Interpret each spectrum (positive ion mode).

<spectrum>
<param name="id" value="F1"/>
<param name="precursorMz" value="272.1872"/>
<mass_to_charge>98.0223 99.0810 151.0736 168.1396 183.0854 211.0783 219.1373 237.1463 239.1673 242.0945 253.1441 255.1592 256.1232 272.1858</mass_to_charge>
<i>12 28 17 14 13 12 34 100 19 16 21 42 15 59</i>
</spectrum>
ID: Tentative composition C14H26NO4+. A better scan would help confirm this. tR 217 s.

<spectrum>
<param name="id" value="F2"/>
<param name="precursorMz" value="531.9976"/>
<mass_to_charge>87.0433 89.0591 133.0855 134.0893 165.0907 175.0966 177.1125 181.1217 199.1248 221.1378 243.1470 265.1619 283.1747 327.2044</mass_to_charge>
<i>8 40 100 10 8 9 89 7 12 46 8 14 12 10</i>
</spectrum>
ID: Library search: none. No confident formula. Small ions: 89.0591 C4H9O2+, 87.0433 C4H7O2+. tR 241 s.

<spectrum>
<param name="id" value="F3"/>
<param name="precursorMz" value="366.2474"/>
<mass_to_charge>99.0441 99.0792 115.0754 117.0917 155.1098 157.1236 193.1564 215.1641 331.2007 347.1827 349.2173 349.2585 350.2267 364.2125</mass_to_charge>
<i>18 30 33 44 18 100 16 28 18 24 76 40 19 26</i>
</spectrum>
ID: Ion formula C17H36NO7+; adduct and structure open. A better scan would help confirm this. tR 270 s.

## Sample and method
Study organism: Homo sapiens
Instrument: maXis
Preparation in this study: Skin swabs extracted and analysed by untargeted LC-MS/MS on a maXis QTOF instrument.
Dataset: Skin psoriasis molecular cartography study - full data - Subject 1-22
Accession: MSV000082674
